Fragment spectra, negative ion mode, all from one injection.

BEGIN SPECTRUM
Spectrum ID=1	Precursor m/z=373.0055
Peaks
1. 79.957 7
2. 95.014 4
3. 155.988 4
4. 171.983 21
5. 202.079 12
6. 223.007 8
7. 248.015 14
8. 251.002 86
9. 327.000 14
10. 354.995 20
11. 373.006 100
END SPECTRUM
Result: Mass differences fit H2O to 354.995, CH2O2 to 327.000. Tentative formulas, best first: C17H10ClN2O4S- (100% of fragment height). If C17H10ClN2O4S-: assigned ions: 354.995 C17H8ClN2O3S-, 327.000 C16H8ClN2O2S-, 95.014 C5H3O2-.

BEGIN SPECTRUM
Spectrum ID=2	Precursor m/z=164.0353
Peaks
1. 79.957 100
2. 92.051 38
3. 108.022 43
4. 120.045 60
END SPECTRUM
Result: C8H6NO3-; most likely C8H7NO3 as [M-H]-. No structure assigned.
Assigned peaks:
- 120.045 C7H6NO- loss of CO2
- 108.022 C6H4O2-•
- 92.051 C6H6N- loss of C2O3
Chance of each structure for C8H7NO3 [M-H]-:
- Formylanthranilic acid, O=CNc1ccccc1C(=O)O, p=0.11
- 2-nitroso-2-phenylacetic acid, O=NC(C(=O)O)c1ccccc1, p=0.05
- not listed, p=0.84

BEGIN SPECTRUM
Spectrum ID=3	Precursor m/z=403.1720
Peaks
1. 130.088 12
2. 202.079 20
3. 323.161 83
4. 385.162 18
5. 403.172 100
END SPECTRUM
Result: C17H27N2O9-; most likely C17H28N2O9 as [M-H]-. No structure assigned. This scan alone may not settle the call.
Assigned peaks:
- 403.172 C17H27N2O9- (precursor)
- 385.162 C17H25N2O8- loss of H2O
- 323.161 C16H23N2O5- loss of CH4O4
- 130.088 C6H12NO2-

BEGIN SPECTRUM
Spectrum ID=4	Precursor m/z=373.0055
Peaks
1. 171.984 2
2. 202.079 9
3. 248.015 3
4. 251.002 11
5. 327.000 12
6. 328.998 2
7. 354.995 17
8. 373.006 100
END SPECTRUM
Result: Mass differences fit H2O to 354.995, CH2O2 to 327.000. Tentative formulas, best first: C17H10ClN2O4S- (93% of fragment height). If C17H10ClN2O4S-: peaks explained: 354.995 C17H8ClN2O3S-, 327.000 C16H8ClN2O2S-.

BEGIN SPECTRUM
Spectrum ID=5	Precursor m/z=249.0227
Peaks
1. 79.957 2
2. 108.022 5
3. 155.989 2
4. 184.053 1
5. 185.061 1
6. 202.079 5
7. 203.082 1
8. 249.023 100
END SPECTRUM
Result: Likely Bisphenol S, O=S(=O)(c1ccc(O)cc1)c1ccc(O)cc1 (C12H10O4S, [M-H]-). Class: Benzene and substituted derivatives.
Assigned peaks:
- 249.023 C12H9O4S- (precursor)
- 185.061 C12H9O2- loss of O2S
- 184.053 C12H8O2-•
- 155.989 C6H4O3S-•
- 108.022 C6H4O2-•
Chance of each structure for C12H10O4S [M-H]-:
- Bisphenol S, O=S(=O)(c1ccc(O)cc1)c1ccc(O)cc1, p=0.78
- 2,4 Bisphenol S, O=S(=O)(c1ccc(O)cc1)c1ccccc1O, p=0.07
- not listed, p=0.15

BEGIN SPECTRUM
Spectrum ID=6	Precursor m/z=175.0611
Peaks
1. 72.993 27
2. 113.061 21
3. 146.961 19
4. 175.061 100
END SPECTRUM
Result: Tentatively 3-isopropylmalate, CC(C)C(C(=O)O)C(O)C(=O)O (C7H12O5, [M-H]-).
Assigned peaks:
- 175.061 C7H11O5- (precursor)
- 113.061 C6H9O2- loss of CH2O3
- 72.993 C2HO3-
Chance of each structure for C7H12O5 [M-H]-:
- 3-isopropylmalate, CC(C)C(C(=O)O)C(O)C(=O)O, p=0.62
- 3-propylmalic acid, CCCC(C(=O)O)C(O)C(=O)O, p=0.09
- not listed, p=0.29

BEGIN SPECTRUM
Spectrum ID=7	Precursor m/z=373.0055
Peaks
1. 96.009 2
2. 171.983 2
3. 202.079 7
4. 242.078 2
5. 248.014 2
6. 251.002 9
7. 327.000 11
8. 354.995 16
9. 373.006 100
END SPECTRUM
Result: Mass differences fit H2O to 354.995, CH2O2 to 327.000. Tentative formulas, best first: C17H10ClN2O4S- (92% of fragment height). If C17H10ClN2O4S-: assigned ions: 354.995 C17H8ClN2O3S-, 327.000 C16H8ClN2O2S-, 96.009 C4H2NO2-.

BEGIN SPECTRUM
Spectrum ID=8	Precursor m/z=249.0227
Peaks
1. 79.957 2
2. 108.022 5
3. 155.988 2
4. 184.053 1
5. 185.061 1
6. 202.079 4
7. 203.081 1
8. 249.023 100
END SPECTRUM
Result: Likely Bisphenol S, O=S(=O)(c1ccc(O)cc1)c1ccc(O)cc1 (C12H10O4S, [M-H]-).
Assigned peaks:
- 249.023 C12H9O4S- (precursor)
- 185.061 C12H9O2- loss of O2S
- 184.053 C12H8O2-•
- 155.988 C6H4O3S-•
- 108.022 C6H4O2-•
Chance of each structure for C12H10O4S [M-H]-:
- Bisphenol S, O=S(=O)(c1ccc(O)cc1)c1ccc(O)cc1, p=0.78
- 2,4 Bisphenol S, O=S(=O)(c1ccc(O)cc1)c1ccccc1O, p=0.07
- not listed, p=0.15

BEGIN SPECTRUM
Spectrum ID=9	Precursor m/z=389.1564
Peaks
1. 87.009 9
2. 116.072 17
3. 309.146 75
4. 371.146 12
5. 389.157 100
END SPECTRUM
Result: C16H25N2O9-; most likely C16H26N2O9 as [M-H]-. No structure assigned.
Assigned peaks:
- 389.157 C16H25N2O9- (precursor)
- 371.146 C16H23N2O8- loss of H2O
- 309.146 C15H21N2O5- loss of CH4O4
- 116.072 C5H10NO2-
- 87.009 C3H3O3-

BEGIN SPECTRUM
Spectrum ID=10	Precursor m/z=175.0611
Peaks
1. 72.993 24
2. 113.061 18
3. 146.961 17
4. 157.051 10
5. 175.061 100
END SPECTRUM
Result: Tentatively 3-isopropylmalate, CC(C)C(C(=O)O)C(O)C(=O)O (C7H12O5, [M-H]-).
Assigned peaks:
- 175.061 C7H11O5- (precursor)
- 157.051 C7H9O4- loss of H2O
- 113.061 C6H9O2- loss of CH2O3
- 72.993 C2HO3-
Chance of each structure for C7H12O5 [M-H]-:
- 3-isopropylmalate, CC(C)C(C(=O)O)C(O)C(=O)O, p=0.61
- 3-propylmalic acid, CCCC(C(=O)O)C(O)C(=O)O, p=0.09
- not listed, p=0.30

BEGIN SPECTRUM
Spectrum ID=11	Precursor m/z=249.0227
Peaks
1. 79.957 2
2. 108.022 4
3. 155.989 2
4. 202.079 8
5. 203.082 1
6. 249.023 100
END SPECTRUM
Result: Likely Bisphenol S, O=S(=O)(c1ccc(O)cc1)c1ccc(O)cc1 (C12H10O4S, [M-H]-).

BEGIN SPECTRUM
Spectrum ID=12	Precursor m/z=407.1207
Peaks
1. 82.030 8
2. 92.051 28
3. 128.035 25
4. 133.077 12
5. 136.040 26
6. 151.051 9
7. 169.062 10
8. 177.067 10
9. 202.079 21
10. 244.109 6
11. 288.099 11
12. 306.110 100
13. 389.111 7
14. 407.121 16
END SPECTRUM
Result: C17H19N4O8-; most likely C17H20N4O8 as [M-H]-. No structure assigned.
Assigned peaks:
- 407.121 C17H19N4O8- (precursor)
- 389.111 C17H17N4O7- loss of H2O
- 306.110 C14H16N3O5-
- 288.099 C14H14N3O4-
- 244.109 C13H14N3O2-
- 177.067 C9H9N2O2-
- 169.062 C7H9N2O3-
- 151.051 C7H7N2O2-
- 136.040 C7H6NO2-
- 133.077 C8H9N2-
- 128.035 C5H6NO3-
- 92.051 C6H6N-
- 82.030 C4H4NO-
Chance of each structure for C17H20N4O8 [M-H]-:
- CC(=NNc1ccccc1C(=O)NC(CCC(=O)O)C(=O)O)C(=O)NCC(=O)O (in silico), p=0.11
- not listed, p=0.89

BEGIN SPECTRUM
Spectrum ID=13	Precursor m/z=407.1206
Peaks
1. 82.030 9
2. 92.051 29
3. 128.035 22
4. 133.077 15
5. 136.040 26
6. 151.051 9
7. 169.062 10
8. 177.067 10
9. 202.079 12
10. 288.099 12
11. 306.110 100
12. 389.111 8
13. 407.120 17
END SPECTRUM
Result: C17H19N4O8-; most likely C17H20N4O8 as [M-H]-. No structure assigned.
Assigned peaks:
- 407.120 C17H19N4O8- (precursor)
- 389.111 C17H17N4O7- loss of H2O
- 306.110 C14H16N3O5-
- 288.099 C14H14N3O4-
- 177.067 C9H9N2O2-
- 169.062 C7H9N2O3-
- 151.051 C7H7N2O2-
- 136.040 C7H6NO2-
- 133.077 C8H9N2-
- 128.035 C5H6NO3-
- 92.051 C6H6N-
- 82.030 C4H4NO-
Chance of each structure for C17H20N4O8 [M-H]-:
- CC(=NNc1ccccc1C(=O)NC(CCC(=O)O)C(=O)O)C(=O)NCC(=O)O (in silico), p=0.11
- not listed, p=0.89

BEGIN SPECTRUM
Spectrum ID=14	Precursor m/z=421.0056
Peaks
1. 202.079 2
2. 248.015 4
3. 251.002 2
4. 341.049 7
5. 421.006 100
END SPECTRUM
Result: Tentatively 4-[3-(4-sulfophenoxy)phenoxy]benzenesulfonic acid, O=S(=O)(O)c1ccc(Oc2cccc(Oc3ccc(S(=O)(=O)O)cc3)c2)cc1 or a related isomer (C18H14O8S2, [M-H]-).
Assigned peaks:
- 421.006 C18H13O8S2- (precursor)
- 341.049 C18H13O5S- loss of SO3
- 251.002 C11H7O5S-
- 248.015 C12H8O4S-•
Chance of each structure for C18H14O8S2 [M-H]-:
- 4-[4-(4-sulfophenoxy)phenoxy]benzenesulfonic acid, O=S(=O)(O)c1ccc(Oc2ccc(Oc3ccc(S(=O)(=O)O)cc3)cc2)cc1, p=0.30
- 4-[3-(4-sulfophenoxy)phenoxy]benzenesulfonic acid, O=S(=O)(O)c1ccc(Oc2cccc(Oc3ccc(S(=O)(=O)O)cc3)c2)cc1, p=0.12
- O=S(=O)(O)c1ccccc1Oc1ccc(Oc2ccccc2S(=O)(=O)O)cc1 (in silico), p=0.03
- not listed, p=0.55

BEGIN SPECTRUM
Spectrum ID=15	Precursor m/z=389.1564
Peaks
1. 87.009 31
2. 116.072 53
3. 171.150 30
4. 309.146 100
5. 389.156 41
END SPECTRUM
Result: C16H25N2O9-; most likely C16H26N2O9 as [M-H]-. No structure assigned. Class: Carboxylic acids and derivatives. This scan alone may not settle the call.
Assigned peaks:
- 389.156 C16H25N2O9- (precursor)
- 309.146 C15H21N2O5- loss of CH4O4
- 171.150 C9H19N2O-
- 116.072 C5H10NO2-
- 87.009 C3H3O3-

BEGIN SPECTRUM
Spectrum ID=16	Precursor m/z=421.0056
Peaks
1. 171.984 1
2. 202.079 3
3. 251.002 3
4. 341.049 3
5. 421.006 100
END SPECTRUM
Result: Tentatively 4-[3-(4-sulfophenoxy)phenoxy]benzenesulfonic acid, O=S(=O)(O)c1ccc(Oc2cccc(Oc3ccc(S(=O)(=O)O)cc3)c2)cc1 or a related isomer (C18H14O8S2, [M-H]-).
Assigned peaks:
- 421.006 C18H13O8S2- (precursor)
- 341.049 C18H13O5S- loss of SO3
- 251.002 C11H7O5S-
- 171.984 C6H4O4S-•
Chance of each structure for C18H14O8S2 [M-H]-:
- 4-[4-(4-sulfophenoxy)phenoxy]benzenesulfonic acid, O=S(=O)(O)c1ccc(Oc2ccc(Oc3ccc(S(=O)(=O)O)cc3)cc2)cc1, p=0.30
- 4-[3-(4-sulfophenoxy)phenoxy]benzenesulfonic acid, O=S(=O)(O)c1ccc(Oc2cccc(Oc3ccc(S(=O)(=O)O)cc3)c2)cc1, p=0.12
- O=S(=O)(O)c1ccccc1Oc1ccc(Oc2ccccc2S(=O)(=O)O)cc1 (in silico), p=0.03
- not listed, p=0.55

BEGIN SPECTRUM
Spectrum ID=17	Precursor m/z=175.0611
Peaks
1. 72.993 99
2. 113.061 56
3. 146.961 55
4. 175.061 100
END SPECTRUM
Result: Tentatively 3-isopropylmalate, CC(C)C(C(=O)O)C(O)C(=O)O (C7H12O5, [M-H]-).
Assigned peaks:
- 175.061 C7H11O5- (precursor)
- 113.061 C6H9O2- loss of CH2O3
- 72.993 C2HO3-
Chance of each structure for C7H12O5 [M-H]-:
- 3-isopropylmalate, CC(C)C(C(=O)O)C(O)C(=O)O, p=0.62
- 3-propylmalic acid, CCCC(C(=O)O)C(O)C(=O)O, p=0.09
- not listed, p=0.29

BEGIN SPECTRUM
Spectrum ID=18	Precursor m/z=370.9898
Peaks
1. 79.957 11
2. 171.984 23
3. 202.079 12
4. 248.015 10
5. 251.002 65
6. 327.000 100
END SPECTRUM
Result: Mass differences fit CO2 to 327.000. Tentative formulas, best first: C14H11O8S2- (90% of fragment height).

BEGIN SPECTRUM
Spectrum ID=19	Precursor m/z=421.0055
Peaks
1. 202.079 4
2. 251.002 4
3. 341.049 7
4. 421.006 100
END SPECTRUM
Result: Tentatively 4-[3-(4-sulfophenoxy)phenoxy]benzenesulfonic acid, O=S(=O)(O)c1ccc(Oc2cccc(Oc3ccc(S(=O)(=O)O)cc3)c2)cc1 or a related isomer (C18H14O8S2, [M-H]-).
Assigned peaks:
- 421.006 C18H13O8S2- (precursor)
- 341.049 C18H13O5S- loss of SO3
- 251.002 C11H7O5S-
Chance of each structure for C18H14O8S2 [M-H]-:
- 4-[4-(4-sulfophenoxy)phenoxy]benzenesulfonic acid, O=S(=O)(O)c1ccc(Oc2ccc(Oc3ccc(S(=O)(=O)O)cc3)cc2)cc1, p=0.30
- 4-[3-(4-sulfophenoxy)phenoxy]benzenesulfonic acid, O=S(=O)(O)c1ccc(Oc2cccc(Oc3ccc(S(=O)(=O)O)cc3)c2)cc1, p=0.12
- O=S(=O)(O)c1ccccc1Oc1ccc(Oc2ccccc2S(=O)(=O)O)cc1 (in silico), p=0.03
- not listed, p=0.55

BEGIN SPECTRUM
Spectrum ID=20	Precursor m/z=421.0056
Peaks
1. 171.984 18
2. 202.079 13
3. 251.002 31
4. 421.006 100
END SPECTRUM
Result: C18H13O8S2-; most likely C18H14O8S2 as [M-H]-. No structure assigned. Class: Benzene and substituted derivatives. This scan alone may not settle the call.
Assigned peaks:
- 421.006 C18H13O8S2- (precursor)
- 251.002 C11H7O5S-
- 171.984 C6H4O4S-•
Chance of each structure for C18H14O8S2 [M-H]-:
- 4-[4-(4-sulfophenoxy)phenoxy]benzenesulfonic acid, O=S(=O)(O)c1ccc(Oc2ccc(Oc3ccc(S(=O)(=O)O)cc3)cc2)cc1, p=0.09
- O=S(=O)(c1cccc(S(=O)(=O)c2ccc(O)c(O)c2)c1)c1ccc(O)c(O)c1 (in silico), p=0.04
- O=S(=O)(O)c1ccc(Oc2ccc(S(=O)(=O)c3ccc(O)c(O)c3)cc2)cc1 (in silico), p=0.03
- not listed, p=0.84

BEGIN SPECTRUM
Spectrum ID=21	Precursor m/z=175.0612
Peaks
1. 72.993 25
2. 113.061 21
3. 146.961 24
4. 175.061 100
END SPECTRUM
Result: Tentatively 3-isopropylmalate, CC(C)C(C(=O)O)C(O)C(=O)O (C7H12O5, [M-H]-).
Assigned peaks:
- 175.061 C7H11O5- (precursor)
- 113.061 C6H9O2- loss of CH2O3
- 72.993 C2HO3-
Chance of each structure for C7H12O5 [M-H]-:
- 3-isopropylmalate, CC(C)C(C(=O)O)C(O)C(=O)O, p=0.62
- 3-propylmalic acid, CCCC(C(=O)O)C(O)C(=O)O, p=0.09
- not listed, p=0.29

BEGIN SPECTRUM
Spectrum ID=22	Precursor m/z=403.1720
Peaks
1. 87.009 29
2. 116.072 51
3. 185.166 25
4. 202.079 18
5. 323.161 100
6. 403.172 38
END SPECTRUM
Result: C17H27N2O9-; most likely C17H28N2O9 as [M-H]-. No structure assigned. This scan alone may not settle the call.
Assigned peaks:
- 403.172 C17H27N2O9- (precursor)
- 323.161 C16H23N2O5- loss of CH4O4
- 185.166 C10H21N2O-
- 116.072 C5H10NO2-
- 87.009 C3H3O3-
